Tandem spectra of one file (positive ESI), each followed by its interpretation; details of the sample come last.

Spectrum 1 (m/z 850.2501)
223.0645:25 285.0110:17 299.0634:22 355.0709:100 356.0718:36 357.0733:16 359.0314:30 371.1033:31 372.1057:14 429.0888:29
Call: Likely siloxane background ion. (p = 0.95). Eluted at 10.4 min.

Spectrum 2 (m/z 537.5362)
281.2959:17[C18H37N2+] 282.2805:100[C18H36NO+] 283.2833:21 284.2863:2 299.3066:19[C18H39N2O+] 300.3102:5 537.5362:3[C34H69N2O2+ (precursor)]
Call: [M+H]+ of C34H68N2O2; a weak lead is N-[2-(hexadecanoylamino)ethyl]hexadecanamide, CCCCCCCCCCCCCCCC(=O)NCCNC(=O)CCCCCCCCCCCCCCC or something close to it. Class: Fatty Acyls. (p = 0.68). Eluted at 11.4 min.
Candidates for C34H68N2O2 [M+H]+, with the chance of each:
- N-[2-(hexadecanoylamino)ethyl]hexadecanamide, CCCCCCCCCCCCCCCC(=O)NCCNC(=O)CCCCCCCCCCCCCCC 0.68
- something else 0.32

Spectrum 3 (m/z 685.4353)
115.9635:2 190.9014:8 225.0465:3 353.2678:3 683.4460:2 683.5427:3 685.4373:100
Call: Likely siloxane background ion. This scan alone may not settle the call. (p = 0.93). Eluted at 11.2 min.

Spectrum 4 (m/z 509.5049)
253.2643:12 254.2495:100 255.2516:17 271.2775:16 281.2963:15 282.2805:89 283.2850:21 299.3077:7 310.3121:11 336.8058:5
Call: The ion is C32H65N2O2+. This scan alone may not settle the call. Eluted at 10.6 min.

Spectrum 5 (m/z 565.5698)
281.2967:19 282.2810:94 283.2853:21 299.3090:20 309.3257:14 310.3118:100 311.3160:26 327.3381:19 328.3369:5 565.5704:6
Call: Ion formula probably C36H73N2O2+. This spectrum alone may not be enough to confirm it. Eluted at 9.6 min.

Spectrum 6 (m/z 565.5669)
209.1182:57 210.1213:11 237.1110:40 281.2973:14 282.2805:79[C18H36NO+] 299.3074:16 309.3289:16 310.3121:100[C20H40NO+] 311.3122:19 327.3362:23[C20H43N2O+]
Call: [M+H]+ of C36H72N2O2; probably N-[2-(hexadecanoylamino)ethyl]octadecanamide, CCCCCCCCCCCCCCCCCC(=O)NCCNC(=O)CCCCCCCCCCCCCCC or a near isomer. Class: Fatty Acyls. (p = 0.79). Eluted at 11.0 min.
Candidates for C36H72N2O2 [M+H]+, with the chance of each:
- N-[2-(hexadecanoylamino)ethyl]octadecanamide, CCCCCCCCCCCCCCCCCC(=O)NCCNC(=O)CCCCCCCCCCCCCCC 0.79
- something else 0.21

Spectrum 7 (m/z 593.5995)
282.2880:2 309.3259:12[C20H41N2+] 310.3119:100[C20H40NO+] 311.3144:22 312.3181:3 327.3385:25[C20H43N2O+] 328.3395:6 338.3399:3 591.3984:2 593.5994:8[C38H77N2O2+ (precursor)]
Call: [M+H]+ of C38H76N2O2; probably CCCCCCCCCCCCCCCCCC(=O)NCCNC(=O)CCCCCCCCCCCCCCCCC or a near isomer. Class: Fatty Acyls. (p = 0.75). Eluted at 11.9 min.
Candidates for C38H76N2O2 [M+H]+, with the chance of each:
- CCCCCCCCCCCCCCCCCC(=O)NCCNC(=O)CCCCCCCCCCCCCCCCC 0.75
- something else 0.25

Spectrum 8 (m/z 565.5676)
281.2983:15 282.2822:84 283.2822:13 299.3072:24[C18H39N2O+] 309.3274:23[C20H41N2+] 310.3110:100[C20H40NO+] 311.3135:28 327.3376:9[C20H43N2O+] 328.3417:8 565.5634:9[C36H73N2O2+ (precursor)]
Call: [M+H]+ of C36H72N2O2; a weak lead is N-[2-(hexadecanoylamino)ethyl]octadecanamide, CCCCCCCCCCCCCCCCCC(=O)NCCNC(=O)CCCCCCCCCCCCCCC or something close to it. This scan alone may not settle the call. (p = 0.60). Eluted at 10.8 min.
Candidates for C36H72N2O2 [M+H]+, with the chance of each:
- N-[2-(hexadecanoylamino)ethyl]octadecanamide, CCCCCCCCCCCCCCCCCC(=O)NCCNC(=O)CCCCCCCCCCCCCCC 0.60
- something else 0.40

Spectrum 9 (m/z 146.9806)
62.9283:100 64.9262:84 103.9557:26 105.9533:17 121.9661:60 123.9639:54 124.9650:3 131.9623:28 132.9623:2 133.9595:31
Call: Likely inorganic or metal-containing ion. (p = 0.80). Eluted at 11.2 min.

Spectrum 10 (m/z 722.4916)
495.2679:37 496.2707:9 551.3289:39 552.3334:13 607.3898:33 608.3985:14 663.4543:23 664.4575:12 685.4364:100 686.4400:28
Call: Unknown. Eluted at 11.2 min.

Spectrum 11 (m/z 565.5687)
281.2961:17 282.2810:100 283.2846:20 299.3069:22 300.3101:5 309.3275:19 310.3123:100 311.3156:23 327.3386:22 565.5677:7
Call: Ion formula probably C36H73N2O2+. This spectrum alone may not be enough to confirm it. Eluted at 9.7 min.

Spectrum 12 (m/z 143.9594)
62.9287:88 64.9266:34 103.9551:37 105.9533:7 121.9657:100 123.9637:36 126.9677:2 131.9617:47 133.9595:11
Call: Likely inorganic or metal-containing ion. (p = 0.80). Eluted at 11.6 min.

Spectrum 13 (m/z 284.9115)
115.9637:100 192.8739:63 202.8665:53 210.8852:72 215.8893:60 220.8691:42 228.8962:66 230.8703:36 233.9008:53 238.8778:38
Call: Likely inorganic or metal-containing ion. (p = 0.80). Eluted at 10.7 min.

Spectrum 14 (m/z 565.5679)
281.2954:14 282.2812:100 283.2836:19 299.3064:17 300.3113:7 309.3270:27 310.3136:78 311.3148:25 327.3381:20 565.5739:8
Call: Ion formula probably C36H73N2O2+. This spectrum alone may not be enough to confirm it. Eluted at 10.3 min.

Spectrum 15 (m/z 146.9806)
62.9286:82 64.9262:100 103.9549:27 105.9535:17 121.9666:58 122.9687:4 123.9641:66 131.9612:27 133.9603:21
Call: Likely inorganic or metal-containing ion. (p = 0.80). Eluted at 10.3 min.

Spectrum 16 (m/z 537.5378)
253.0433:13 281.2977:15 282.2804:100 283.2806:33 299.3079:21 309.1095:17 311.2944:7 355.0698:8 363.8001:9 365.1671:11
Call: [M+H]+ of C34H68N2O2; a weak lead is N-[2-(hexadecanoylamino)ethyl]hexadecanamide, CCCCCCCCCCCCCCCC(=O)NCCNC(=O)CCCCCCCCCCCCCCC or something close to it. Eluted at 9.8 min.

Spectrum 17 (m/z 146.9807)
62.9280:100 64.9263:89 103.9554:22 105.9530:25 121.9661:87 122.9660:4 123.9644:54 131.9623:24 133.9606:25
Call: Likely inorganic or metal-containing ion. (p = 0.80). Eluted at 9.7 min.

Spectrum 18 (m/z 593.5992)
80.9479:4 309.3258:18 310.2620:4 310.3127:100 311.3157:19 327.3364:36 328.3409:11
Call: Ion formula probably C38H77N2O2+. This spectrum alone may not be enough to confirm it. Eluted at 11.8 min.

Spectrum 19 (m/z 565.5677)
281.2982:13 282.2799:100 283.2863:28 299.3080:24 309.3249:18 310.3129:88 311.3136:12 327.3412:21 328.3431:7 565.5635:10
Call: Ion formula probably C36H73N2O2+. This scan alone may not settle the call. Eluted at 10.8 min.

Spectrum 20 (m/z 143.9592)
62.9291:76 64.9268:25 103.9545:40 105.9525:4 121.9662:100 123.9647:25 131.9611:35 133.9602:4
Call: Likely inorganic or metal-containing ion. (p = 0.80). Eluted at 10.6 min.

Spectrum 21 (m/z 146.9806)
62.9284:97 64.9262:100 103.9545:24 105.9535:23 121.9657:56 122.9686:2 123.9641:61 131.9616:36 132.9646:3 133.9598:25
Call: Likely inorganic or metal-containing ion. (p = 0.80). Eluted at 11.8 min.

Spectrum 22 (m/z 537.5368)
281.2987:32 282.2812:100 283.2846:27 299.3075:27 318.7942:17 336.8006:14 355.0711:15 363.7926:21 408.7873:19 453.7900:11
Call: Ion formula probably C34H69N2O2+. Eluted at 10.3 min.

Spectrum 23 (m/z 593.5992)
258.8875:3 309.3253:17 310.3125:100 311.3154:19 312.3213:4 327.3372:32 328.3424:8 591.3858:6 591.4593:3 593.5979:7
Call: Ion formula probably C38H77N2O2+. This spectrum alone may not be enough to confirm it. Eluted at 11.8 min.

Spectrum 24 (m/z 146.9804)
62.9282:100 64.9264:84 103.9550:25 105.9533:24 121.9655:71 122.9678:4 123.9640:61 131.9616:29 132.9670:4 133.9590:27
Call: Likely inorganic or metal-containing ion. (p = 0.80). Eluted at 11.7 min.

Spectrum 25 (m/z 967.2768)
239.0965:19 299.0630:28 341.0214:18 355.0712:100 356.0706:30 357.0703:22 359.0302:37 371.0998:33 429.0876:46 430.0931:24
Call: Likely siloxane background ion. (p = 0.95). Eluted at 10.8 min.

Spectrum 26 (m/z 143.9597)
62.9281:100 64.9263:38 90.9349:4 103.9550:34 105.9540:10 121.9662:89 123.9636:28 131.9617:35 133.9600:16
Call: Likely inorganic or metal-containing ion. (p = 0.80). Eluted at 10.2 min.

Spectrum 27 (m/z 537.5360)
223.0654:1 281.2963:17[C18H37N2+] 282.2806:100[C18H36NO+] 283.2838:15 284.2869:3 299.3075:22 300.3108:5 318.7950:1 408.7877:1 537.5339:3[C34H69N2O2+ (precursor)]
Call: [M+H]+ of C34H68N2O2; a weak lead is N-[2-(hexadecanoylamino)ethyl]hexadecanamide, CCCCCCCCCCCCCCCC(=O)NCCNC(=O)CCCCCCCCCCCCCCC or something close to it. This scan alone may not settle the call. (p = 0.56). Eluted at 11.4 min.
Candidates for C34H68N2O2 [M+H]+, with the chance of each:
- N-[2-(hexadecanoylamino)ethyl]hexadecanamide, CCCCCCCCCCCCCCCC(=O)NCCNC(=O)CCCCCCCCCCCCCCC 0.56
- something else 0.44

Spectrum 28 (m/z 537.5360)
281.2947:16[C18H37N2+] 282.2806:100[C18H36NO+] 283.2852:19 284.2888:3 299.3080:15 300.3075:4 363.7901:3 408.7878:4 453.7923:3 537.5288:3
Call: [M+H]+ of C34H68N2O2; a weak lead is N-[2-(hexadecanoylamino)ethyl]hexadecanamide, CCCCCCCCCCCCCCCC(=O)NCCNC(=O)CCCCCCCCCCCCCCC or something close to it. Class: Fatty Acyls. (p = 0.65). Eluted at 11.4 min.
Candidates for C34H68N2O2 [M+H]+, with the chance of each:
- N-[2-(hexadecanoylamino)ethyl]hexadecanamide, CCCCCCCCCCCCCCCC(=O)NCCNC(=O)CCCCCCCCCCCCCCC 0.65
- something else 0.35

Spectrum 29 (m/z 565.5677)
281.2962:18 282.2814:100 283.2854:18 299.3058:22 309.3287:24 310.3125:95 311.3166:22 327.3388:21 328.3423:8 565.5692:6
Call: Ion formula probably C36H73N2O2+. This spectrum alone may not be enough to confirm it. Eluted at 9.7 min.

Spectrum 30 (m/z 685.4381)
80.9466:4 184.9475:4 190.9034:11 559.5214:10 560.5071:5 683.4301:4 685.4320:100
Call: Ion formula probably C42H63NaO4P+. This ion alone may not settle the call. Eluted at 11.4 min.

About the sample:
Species: Acinonyx jubatus
Instrument: maXis
Study: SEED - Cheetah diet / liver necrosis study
Keywords: cheetah, liver, diet, food, fecal
